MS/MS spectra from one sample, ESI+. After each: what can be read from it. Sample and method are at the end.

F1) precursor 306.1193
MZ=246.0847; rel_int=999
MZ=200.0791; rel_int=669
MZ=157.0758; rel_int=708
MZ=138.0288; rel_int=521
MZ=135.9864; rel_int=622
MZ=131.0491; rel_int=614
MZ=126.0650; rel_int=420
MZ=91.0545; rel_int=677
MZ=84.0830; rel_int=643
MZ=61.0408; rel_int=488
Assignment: Small ions: 157.0758 C10H9N2+, 138.0288 C5H4N3O2+, 91.0545 C7H7+. Possible markers: 91.0545 (benzyl or tropylium). No formula scored well. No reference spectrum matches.

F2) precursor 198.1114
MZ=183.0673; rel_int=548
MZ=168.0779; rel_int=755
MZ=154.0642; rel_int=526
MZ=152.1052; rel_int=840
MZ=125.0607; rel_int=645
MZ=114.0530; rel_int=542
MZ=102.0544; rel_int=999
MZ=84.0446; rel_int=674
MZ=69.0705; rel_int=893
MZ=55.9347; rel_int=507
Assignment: Tentative composition C10H16NO3+. Much of the strong signal is not assigned to this ion.

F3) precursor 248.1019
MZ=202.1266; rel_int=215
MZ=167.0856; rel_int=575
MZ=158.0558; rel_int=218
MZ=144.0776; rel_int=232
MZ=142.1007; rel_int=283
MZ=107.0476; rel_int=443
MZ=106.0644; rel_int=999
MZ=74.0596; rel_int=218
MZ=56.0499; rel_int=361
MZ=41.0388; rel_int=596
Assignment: Small ions: 74.0596 C3H8NO+, 56.0499 C3H6N+, 41.0388 C3H5+. No formula scored well. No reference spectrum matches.

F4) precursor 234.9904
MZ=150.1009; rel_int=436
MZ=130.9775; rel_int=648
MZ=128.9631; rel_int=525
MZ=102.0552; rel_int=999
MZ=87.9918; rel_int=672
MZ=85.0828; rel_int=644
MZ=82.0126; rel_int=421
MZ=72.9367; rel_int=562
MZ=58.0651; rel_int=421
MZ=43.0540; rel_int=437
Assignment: Losses from the precursor: C6H10O5 to 72.9367. No formula scored well. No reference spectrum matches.

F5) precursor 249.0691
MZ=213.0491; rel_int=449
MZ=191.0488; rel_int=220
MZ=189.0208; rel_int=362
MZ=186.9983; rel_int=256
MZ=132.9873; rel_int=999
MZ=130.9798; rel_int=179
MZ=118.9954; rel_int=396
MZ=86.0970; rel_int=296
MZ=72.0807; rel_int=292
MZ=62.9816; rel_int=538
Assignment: No formula scored well. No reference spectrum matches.

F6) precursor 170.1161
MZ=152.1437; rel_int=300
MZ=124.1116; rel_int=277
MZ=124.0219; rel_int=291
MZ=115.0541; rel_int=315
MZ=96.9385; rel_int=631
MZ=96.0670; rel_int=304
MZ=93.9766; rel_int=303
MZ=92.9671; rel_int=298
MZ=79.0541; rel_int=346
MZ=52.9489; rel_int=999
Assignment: Small ions: 124.1116 C8H14N+, 79.0541 C6H7+. No formula scored well. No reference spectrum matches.

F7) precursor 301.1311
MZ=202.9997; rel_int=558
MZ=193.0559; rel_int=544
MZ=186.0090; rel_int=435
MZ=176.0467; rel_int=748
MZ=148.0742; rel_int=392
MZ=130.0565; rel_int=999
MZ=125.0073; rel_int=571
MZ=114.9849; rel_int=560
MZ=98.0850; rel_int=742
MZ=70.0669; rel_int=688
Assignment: No formula scored well. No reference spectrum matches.

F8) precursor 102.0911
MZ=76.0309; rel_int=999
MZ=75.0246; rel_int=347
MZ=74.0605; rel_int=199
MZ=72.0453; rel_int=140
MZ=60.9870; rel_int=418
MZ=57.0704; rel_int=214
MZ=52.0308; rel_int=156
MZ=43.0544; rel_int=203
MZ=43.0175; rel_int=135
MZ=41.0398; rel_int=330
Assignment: The ion is C5H12NO+.

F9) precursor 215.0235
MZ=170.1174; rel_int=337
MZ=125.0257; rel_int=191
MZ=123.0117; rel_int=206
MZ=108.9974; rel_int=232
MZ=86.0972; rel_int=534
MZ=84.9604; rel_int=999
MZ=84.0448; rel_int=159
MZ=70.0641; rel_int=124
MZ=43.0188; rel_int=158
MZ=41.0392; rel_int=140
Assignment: Small ions: 84.0448 C4H6NO+, 43.0188 C2H3O+, 41.0392 C3H5+. Possible markers: 84.0448 (glutamate or glutamine fragment). No formula scored well. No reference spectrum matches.

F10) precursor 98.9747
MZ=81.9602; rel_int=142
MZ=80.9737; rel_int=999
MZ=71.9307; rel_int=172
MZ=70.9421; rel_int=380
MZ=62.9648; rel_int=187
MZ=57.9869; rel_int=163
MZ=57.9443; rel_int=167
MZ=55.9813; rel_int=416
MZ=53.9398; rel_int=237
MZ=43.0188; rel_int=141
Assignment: Reads as inorganic or metal-containing ion. Confidence 0.80.

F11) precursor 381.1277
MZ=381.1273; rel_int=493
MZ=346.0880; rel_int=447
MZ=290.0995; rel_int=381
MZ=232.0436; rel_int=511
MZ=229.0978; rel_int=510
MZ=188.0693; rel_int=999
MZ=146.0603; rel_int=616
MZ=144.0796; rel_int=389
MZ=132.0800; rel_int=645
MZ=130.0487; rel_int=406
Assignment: Losses from the precursor: H2O + NH3 to 346.0880. Small ions: 132.0800 C9H10N+. No formula scored well. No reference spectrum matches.

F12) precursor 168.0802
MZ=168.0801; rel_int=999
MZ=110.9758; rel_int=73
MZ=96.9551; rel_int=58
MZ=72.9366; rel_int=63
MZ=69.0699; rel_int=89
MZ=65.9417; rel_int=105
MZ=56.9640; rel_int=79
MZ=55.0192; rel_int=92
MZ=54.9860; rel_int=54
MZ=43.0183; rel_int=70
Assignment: No formula scored well. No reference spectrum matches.

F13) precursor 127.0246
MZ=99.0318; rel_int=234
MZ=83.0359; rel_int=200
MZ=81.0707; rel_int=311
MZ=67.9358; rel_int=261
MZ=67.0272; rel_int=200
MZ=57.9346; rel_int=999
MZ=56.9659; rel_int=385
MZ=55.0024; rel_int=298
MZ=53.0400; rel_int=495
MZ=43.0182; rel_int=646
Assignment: No formula scored well. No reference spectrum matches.

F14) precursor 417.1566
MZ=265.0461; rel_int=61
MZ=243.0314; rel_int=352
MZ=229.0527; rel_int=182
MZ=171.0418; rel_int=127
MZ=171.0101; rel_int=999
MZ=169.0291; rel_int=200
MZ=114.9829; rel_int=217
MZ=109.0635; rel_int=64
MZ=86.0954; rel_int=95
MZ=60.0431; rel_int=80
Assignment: Small ions: 86.0954 C5H12N+, 60.0431 C2H6NO+. No formula scored well. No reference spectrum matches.

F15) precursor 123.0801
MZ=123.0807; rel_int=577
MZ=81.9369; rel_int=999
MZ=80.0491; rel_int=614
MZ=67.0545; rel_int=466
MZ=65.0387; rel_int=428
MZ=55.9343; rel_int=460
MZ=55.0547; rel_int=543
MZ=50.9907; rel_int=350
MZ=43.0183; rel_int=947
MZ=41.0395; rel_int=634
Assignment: Tentative composition C8H11O+.

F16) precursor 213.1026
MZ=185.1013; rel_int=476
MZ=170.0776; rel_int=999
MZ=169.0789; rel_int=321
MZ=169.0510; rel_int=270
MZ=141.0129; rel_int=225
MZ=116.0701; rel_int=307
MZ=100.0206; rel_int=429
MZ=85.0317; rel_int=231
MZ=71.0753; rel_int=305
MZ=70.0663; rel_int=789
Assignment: The ion is C13H13N2O+. This scan alone may not settle the call. Much of the strong signal is not assigned to this ion.

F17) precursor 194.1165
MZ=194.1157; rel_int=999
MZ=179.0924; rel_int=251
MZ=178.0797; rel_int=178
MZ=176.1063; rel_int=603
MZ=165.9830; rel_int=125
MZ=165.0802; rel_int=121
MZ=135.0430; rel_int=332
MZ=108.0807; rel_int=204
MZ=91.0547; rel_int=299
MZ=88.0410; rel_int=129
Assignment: Tentative composition C11H16NO2+.

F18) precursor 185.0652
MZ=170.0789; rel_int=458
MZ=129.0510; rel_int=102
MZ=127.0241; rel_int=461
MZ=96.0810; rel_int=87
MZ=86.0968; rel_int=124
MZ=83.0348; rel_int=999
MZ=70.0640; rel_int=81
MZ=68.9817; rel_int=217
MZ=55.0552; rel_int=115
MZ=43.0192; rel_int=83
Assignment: Small ions: 55.0552 C4H7+. No formula scored well. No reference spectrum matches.

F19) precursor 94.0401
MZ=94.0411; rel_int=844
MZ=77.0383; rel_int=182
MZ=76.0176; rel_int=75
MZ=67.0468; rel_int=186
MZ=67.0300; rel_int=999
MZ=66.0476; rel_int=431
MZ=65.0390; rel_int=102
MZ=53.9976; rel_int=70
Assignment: Losses from the precursor: HCN to 67.0300. Small ions: 77.0383 C6H5+, 67.0300 C3H3N2+, 65.0390 C5H5+. No formula scored well. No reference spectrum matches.

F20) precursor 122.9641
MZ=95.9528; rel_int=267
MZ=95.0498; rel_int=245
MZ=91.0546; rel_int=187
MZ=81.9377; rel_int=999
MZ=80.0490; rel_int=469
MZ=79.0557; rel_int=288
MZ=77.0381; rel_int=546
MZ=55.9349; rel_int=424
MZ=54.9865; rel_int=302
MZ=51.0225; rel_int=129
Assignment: Losses from the precursor: HCN to 95.9528. No formula scored well. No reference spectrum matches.

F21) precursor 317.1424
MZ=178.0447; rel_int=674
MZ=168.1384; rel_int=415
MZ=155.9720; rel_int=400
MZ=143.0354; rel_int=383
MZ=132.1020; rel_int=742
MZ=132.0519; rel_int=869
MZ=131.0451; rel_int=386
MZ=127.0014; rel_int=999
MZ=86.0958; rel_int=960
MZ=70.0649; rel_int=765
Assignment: Small ions: 86.0958 C5H12N+, 70.0649 C4H8N+. Possible markers: 86.0958 (leucine or isoleucine immonium), 70.0649 (proline immonium). No formula scored well. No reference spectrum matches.

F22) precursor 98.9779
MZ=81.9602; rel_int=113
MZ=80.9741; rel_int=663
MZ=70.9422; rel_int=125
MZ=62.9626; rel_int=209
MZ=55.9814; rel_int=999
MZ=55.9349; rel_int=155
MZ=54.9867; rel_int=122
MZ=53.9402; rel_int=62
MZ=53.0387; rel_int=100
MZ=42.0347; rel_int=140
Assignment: Reads as inorganic or metal-containing ion. Confidence 0.80.

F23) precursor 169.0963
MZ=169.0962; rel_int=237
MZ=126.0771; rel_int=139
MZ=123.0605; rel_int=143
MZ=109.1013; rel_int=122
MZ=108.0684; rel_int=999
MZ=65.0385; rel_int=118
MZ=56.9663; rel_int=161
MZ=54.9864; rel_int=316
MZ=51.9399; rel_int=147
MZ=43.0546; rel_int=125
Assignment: Likely formula C8H12N2O2 ([M+H]+, ion C8H13N2O2+). This scan alone may not settle the call. Confidence 0.75.
Annotated peaks: 43.0546 C3H7+ | 65.0385 C5H5+ | 108.0684 C6H8N2+• | 169.0962 C8H13N2O2+ precursor

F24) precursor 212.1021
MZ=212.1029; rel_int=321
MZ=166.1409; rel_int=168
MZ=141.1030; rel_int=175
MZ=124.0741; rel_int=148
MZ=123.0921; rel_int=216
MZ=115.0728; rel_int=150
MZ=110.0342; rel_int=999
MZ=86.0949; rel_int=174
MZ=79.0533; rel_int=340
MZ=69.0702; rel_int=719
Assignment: Tentative composition C9H14N3O3+. Confidence 0.66.
Annotated peaks: 69.0702 C5H9+ | 79.0533 C6H7+ | 110.0342 C4H4N3O+ | 123.0921 C7H11N2+ | 141.1030 C7H13N2O+ | 212.1029 C9H14N3O3+ precursor

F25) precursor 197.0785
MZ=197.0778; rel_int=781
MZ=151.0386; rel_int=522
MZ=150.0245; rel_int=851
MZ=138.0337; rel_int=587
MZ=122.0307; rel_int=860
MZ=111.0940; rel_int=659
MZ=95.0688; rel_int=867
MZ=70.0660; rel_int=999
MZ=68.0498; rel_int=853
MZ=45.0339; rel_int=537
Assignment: Small ions: 68.0498 C4H6N+, 45.0339 C2H5O+. No formula scored well. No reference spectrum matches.

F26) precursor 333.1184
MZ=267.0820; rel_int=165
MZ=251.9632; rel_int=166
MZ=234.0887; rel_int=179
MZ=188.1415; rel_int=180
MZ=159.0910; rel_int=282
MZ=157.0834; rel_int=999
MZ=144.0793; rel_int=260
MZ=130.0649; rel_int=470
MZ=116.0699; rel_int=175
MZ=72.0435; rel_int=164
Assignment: Small ions: 159.0910 C10H11N2+, 130.0649 C9H8N+, 116.0699 C5H10NO2+, 72.0435 C3H6NO+. Possible markers: 159.0910 (tryptophan immonium), 130.0649 (indole methylene). No formula scored well. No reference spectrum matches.

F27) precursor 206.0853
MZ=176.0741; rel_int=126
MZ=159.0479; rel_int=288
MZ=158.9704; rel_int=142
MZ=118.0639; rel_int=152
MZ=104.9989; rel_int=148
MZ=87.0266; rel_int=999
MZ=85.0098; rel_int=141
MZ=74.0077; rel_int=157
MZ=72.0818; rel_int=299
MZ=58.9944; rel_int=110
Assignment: Losses from the precursor: CH2O to 176.0741. Tentative formulas, best first: C8H16NO3S+ (score 0.64, explains 62%). If right, neutral C8H15NO3S, [M+H]+. Under C8H16NO3S+: main product ions: 176.0741 C7H14NO2S+, 159.0479 C7H11O2S+, 118.0639 C8H8N+, 87.0266 C4H7S+, 85.0098 C4H5S+, 72.0818 C4H10N+, 58.9944 C2H3S+. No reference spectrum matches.

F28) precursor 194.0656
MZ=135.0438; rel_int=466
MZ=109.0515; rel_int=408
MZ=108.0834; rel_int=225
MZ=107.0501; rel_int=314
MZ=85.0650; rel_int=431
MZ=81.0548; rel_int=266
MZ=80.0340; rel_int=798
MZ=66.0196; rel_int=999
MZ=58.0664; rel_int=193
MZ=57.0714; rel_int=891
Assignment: Small ions: 107.0501 C7H7O+. No formula scored well. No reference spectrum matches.

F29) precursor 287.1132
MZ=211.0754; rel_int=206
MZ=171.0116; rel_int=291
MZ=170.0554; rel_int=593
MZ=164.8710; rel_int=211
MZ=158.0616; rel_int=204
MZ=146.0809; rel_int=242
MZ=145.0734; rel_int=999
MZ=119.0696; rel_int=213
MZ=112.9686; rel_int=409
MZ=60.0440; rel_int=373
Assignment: Small ions: 146.0809 C6H12NO3+, 119.0696 C5H11O3+, 60.0440 C2H6NO+. No formula scored well. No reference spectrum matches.

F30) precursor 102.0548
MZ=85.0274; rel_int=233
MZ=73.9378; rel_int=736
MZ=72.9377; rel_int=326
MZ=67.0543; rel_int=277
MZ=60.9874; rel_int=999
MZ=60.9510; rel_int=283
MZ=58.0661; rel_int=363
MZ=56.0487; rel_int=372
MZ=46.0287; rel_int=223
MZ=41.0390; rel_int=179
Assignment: Likely formula C4H7NO2 ([M+H]+, ion C4H8NO2+). Much of the strong signal is not assigned to this ion.

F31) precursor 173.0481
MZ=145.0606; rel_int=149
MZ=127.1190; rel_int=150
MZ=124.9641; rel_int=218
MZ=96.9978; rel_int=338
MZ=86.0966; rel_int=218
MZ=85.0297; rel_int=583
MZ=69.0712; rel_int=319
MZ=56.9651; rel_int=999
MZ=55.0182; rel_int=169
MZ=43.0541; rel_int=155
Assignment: Small ions: 55.0182 C3H3O+, 43.0541 C3H7+. No formula scored well. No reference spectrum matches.

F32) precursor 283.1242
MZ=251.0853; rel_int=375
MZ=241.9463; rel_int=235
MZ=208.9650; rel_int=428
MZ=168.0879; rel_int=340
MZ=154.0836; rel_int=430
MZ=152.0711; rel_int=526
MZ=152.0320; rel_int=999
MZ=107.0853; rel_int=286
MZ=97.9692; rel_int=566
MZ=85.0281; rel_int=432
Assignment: Small ions: 152.0711 C8H10NO2+, 85.0281 C4H5O2+. No formula scored well. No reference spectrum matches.

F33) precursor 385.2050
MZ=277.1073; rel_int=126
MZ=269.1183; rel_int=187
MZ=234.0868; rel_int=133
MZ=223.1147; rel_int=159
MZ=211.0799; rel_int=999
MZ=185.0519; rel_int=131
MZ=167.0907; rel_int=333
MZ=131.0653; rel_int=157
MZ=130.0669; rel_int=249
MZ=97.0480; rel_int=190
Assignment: No formula scored well. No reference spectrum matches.

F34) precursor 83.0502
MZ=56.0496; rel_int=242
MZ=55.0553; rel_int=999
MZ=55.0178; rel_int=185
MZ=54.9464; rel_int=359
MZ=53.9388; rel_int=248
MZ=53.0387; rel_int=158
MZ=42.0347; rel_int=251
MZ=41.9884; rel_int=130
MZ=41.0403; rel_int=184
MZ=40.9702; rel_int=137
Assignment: Losses from the precursor: CO to 55.0553, C2H4 to 55.0178, CH2O to 53.0387, C2H2O to 41.0403. Small ions: 55.0553 C4H7+, 55.0178 C3H3O+, 53.0387 C4H5+, 42.0347 C2H4N+. No formula scored well. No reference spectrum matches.

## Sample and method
Source: Homo sapiens
MS platform: 6545 Q-TOF LC/MS
Study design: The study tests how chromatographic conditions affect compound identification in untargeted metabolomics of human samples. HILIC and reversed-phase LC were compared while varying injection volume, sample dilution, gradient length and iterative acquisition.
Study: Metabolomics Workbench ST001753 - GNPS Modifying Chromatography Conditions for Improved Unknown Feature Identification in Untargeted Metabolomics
Tags: GNPS
